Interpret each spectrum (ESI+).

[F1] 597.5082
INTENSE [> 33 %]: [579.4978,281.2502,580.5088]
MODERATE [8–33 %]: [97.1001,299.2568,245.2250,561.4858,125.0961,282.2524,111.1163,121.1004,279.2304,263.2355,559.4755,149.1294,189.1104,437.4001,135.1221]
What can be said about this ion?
The ion is C36H69O6+. A better scan would help confirm this. Retention time: 11.7 min.
Peak formulas, by exact mass: 111.1163 C8H15+; 121.1004 C9H13+; 125.0961 C8H13O+; 299.2568 C18H35O3+; 437.4001 C28H53O3+; 561.4858 C36H65O4+; 579.4978 C36H67O5+

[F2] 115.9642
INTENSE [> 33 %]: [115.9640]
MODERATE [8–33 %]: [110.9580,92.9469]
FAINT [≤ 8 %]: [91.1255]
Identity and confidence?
Likely inorganic or metal-containing ion. A better scan would help confirm this. Retention time: 12.0 min.

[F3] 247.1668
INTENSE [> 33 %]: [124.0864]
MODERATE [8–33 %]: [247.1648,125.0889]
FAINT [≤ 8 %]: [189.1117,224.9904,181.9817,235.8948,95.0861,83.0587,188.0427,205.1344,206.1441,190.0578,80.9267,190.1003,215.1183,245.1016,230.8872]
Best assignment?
The ion is C12H19N6+. A better scan would help confirm this. Retention time: 12.7 min.
Peak formulas, by exact mass: 124.0864 C6H10N3+; 247.1648 C12H19N6+ precursor

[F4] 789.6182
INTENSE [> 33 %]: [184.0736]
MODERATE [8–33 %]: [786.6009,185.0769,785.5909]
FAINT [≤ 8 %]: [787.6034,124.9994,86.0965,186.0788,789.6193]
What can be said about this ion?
Likely the lipid PC 36:1 (C44H86NO8P, [M+H]+). What was isolated is the M+1 isotope of that ion. Retention time: 12.4 min.

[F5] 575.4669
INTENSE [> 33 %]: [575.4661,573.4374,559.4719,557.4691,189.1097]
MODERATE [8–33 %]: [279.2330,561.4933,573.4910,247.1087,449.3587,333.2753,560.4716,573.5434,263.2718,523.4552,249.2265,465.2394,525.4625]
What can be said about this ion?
Best ion formula, uncertain: C36H63O5+. A better scan would help confirm this. Much of the strong signal is not assigned to this ion. Retention time: 11.7 min.

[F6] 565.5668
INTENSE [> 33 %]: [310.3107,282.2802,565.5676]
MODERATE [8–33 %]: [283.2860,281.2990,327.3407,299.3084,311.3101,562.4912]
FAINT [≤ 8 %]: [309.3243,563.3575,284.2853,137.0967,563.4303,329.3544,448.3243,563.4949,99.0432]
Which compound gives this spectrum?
Likely N-[2-(hexadecanoylamino)ethyl]octadecanamide, CCCCCCCCCCCCCCCCCC(=O)NCCNC(=O)CCCCCCCCCCCCCCC or a close isomer (C36H72N2O2, [M+H]+). Likely class: Fatty Acyls. A better scan would help confirm this. Retention time: 13.0 min.
Peak formulas, by exact mass: 282.2802 C18H36NO+; 310.3107 C20H40NO+; 565.5676 C36H73N2O2+ precursor
Ranked candidates for C36H72N2O2 [M+H]+: N-[2-(hexadecanoylamino)ethyl]octadecanamide, CCCCCCCCCCCCCCCCCC(=O)NCCNC(=O)CCCCCCCCCCCCCCC 74%; not listed 26%

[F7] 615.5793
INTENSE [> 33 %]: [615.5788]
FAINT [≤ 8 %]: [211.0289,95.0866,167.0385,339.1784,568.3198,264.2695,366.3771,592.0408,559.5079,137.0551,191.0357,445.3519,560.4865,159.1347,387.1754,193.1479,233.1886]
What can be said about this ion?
The ion is C38H76N2NaO2+. This ion alone may not settle the call. Retention time: 13.0 min.

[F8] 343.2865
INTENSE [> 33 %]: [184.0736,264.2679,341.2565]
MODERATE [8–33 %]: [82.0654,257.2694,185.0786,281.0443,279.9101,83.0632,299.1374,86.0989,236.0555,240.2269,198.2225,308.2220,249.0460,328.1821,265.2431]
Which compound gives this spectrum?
Small ions: 82.0654 C5H8N+. Formula: undetermined. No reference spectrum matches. Retention time: 12.9 min.

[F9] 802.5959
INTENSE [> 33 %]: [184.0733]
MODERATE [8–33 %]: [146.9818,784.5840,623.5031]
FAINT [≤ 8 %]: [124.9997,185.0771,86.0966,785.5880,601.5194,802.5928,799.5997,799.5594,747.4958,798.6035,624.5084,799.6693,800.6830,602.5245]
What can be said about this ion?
C44H85NO9P+; most likely C44H84NO9P as [M+H]+. No structure assigned. Likely class: Glycerophospholipids. Retention time: 12.1 min.
Peak formulas, by exact mass: 86.0966 C5H12N+; 124.9997 C2H6O4P+; 184.0733 C5H15NO4P+; 784.5840 C44H83NO8P+; 802.5928 C44H85NO9P+ precursor

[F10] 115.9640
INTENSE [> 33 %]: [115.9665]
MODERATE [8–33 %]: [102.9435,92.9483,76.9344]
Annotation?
Likely inorganic or metal-containing ion. A better scan would help confirm this. Retention time: 12.6 min.

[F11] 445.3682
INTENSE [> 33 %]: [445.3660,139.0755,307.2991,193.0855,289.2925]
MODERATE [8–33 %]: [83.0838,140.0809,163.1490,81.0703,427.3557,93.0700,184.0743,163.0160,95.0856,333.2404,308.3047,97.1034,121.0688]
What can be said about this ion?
The ion is C29H49O3+. Retention time: 12.8 min.

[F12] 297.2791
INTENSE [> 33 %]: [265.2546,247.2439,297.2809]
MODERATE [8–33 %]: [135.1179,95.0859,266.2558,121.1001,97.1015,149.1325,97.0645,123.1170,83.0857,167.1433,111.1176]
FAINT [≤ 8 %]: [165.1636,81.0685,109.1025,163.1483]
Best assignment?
Small ions: 167.1433 C11H19O+, 165.1636 C12H21+, 123.1170 C9H15+, 111.1176 C8H15+, 97.1015 C7H13+, 95.0859 C7H11+, 83.0857 C6H11+. Formula: undetermined. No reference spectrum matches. Retention time: 11.8 min.

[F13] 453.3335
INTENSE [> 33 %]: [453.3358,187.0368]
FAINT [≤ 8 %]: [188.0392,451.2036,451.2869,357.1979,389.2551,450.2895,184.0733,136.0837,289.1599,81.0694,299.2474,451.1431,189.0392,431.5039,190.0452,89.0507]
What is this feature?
Ranked ion formulas (unconfirmed): C23H50O6P+ 0.34. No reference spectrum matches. Retention time: 12.8 min.

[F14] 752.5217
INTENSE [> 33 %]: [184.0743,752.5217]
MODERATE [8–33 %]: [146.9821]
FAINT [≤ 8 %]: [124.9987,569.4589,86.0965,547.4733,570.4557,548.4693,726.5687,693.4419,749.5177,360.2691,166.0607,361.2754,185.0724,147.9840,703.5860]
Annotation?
A weak lead: PC 34:5, C42H74NO8P, [M+H]+. A better scan would help confirm this. Retention time: 12.6 min.
Peak formulas, by exact mass: 86.0965 C5H12N+; 184.0743 C5H15NO4P+; 547.4733 C35H63O4+; 752.5217 C42H75NO8P+ precursor

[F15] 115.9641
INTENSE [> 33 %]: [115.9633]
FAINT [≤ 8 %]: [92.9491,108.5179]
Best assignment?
Likely inorganic or metal-containing ion. A better scan would help confirm this. Retention time: 11.8 min.

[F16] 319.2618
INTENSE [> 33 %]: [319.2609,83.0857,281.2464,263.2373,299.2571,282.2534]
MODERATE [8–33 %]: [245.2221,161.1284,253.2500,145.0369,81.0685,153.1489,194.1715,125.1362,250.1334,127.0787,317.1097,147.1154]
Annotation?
The ion is C19H36NaO2+. This ion alone may not settle the call. Retention time: 11.8 min.

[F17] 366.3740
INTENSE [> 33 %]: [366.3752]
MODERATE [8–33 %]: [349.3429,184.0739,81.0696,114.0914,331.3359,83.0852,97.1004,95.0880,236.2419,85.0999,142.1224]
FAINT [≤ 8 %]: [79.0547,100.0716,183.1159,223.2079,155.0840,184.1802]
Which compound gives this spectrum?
Neutral losses: H2O + NH3 to 331.3359. Small ions: 114.0914 C6H12NO+, 97.1004 C7H13+, 83.0852 C6H11+, 81.0696 C6H9+, 79.0547 C6H7+. Formula: undetermined. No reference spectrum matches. Retention time: 12.3 min.

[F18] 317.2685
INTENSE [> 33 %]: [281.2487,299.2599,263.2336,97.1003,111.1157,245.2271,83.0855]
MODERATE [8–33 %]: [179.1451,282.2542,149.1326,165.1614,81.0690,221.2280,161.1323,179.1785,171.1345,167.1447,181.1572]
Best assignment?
The ion is C18H37O4+. A better scan would help confirm this. Retention time: 11.7 min.

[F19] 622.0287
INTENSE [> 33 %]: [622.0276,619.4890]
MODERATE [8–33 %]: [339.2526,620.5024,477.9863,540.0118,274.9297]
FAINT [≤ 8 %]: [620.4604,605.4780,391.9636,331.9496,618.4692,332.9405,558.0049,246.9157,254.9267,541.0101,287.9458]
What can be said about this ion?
Formula: undetermined. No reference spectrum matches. Retention time: 12.0 min.

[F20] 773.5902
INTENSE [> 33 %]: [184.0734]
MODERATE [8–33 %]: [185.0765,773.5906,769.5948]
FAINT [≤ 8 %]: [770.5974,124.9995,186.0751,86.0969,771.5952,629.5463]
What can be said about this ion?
Best ion formula, uncertain: C43H83NO8P+. Retention time: 12.6 min.

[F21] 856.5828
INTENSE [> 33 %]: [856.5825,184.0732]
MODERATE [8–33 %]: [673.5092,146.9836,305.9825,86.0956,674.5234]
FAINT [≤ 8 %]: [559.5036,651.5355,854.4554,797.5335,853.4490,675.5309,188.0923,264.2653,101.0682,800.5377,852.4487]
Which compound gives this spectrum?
C50H83NO8P+; most likely C50H82NO8P as [M+H]+. No structure assigned. Likely class: Glycerophospholipids. A better scan would help confirm this. Retention time: 12.8 min.
Peak formulas, by exact mass: 86.0956 C5H12N+; 146.9836 C4H4O4P+; 184.0732 C5H15NO4P+; 188.0923 C8H14NO4+; 675.5309 C38H76O7P+; 856.5825 C50H83NO8P+ precursor

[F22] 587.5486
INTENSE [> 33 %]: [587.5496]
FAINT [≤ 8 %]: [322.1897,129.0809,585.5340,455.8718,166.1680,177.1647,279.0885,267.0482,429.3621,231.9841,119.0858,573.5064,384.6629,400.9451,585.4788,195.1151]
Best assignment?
The ion is C36H72N2NaO2+. This ion alone may not settle the call. Retention time: 13.0 min.

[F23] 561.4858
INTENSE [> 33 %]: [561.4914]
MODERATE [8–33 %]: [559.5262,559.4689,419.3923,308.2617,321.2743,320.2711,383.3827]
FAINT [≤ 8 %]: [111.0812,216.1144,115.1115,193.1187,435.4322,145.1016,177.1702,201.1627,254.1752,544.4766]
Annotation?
Best ion formula, uncertain: C36H65O4+. A better scan would help confirm this. Retention time: 12.6 min.

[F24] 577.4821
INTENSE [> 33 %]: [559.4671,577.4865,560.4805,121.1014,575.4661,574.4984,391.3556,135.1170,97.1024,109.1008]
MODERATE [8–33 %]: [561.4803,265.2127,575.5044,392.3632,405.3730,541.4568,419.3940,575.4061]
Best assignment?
Best ion formula, uncertain: C36H65O5+. Retention time: 11.9 min.

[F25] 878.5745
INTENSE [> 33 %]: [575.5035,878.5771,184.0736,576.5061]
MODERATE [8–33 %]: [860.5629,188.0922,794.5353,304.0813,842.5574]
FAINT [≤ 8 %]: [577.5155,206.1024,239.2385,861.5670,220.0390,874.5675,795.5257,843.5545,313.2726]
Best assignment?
[M+H]+ of C45H84NO13P; a weak lead is CCCCCC=CCC=CCCCCCCCC(=O)OC(COC(=O)CCCCCCCCCCCCCCC)COP(=O)(O)OCCNCC1(O)OCC(O)C(O)C1O or something close to it. Likely class: Glycerophospholipids. Retention time: 12.4 min.
Peak formulas, by exact mass: 184.0736 C5H15NO4P+; 188.0922 C8H14NO4+; 206.1024 C8H16NO5+; 304.0813 C15H14NO6+; 313.2726 C19H37O3+; 575.5035 C37H67O4+; 794.5353 C44H77NO9P+; 842.5574 C45H81NO11P+; 860.5629 C45H83NO12P+; 878.5771 C45H85NO13P+ precursor
Ranked candidates for C45H84NO13P [M+H]+: CCCCCC=CCC=CCCCCCCCC(=O)OC(COC(=O)CCCCCCCCCCCCCCC)COP(=O)(O)OCCNCC1(O)OCC(O)C(O)C1O 60%; not listed 40%

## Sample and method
Sample origin: Homo sapiens
Acquired on: maXis 4G
Preparation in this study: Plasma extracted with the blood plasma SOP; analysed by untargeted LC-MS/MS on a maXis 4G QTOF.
Material: blood plasma
Clinical group: liver cirrhosis
Study: Nobel twin study blood plasma
Tags: blood, serum, twins, NAFLD, Cirrhosis
Repository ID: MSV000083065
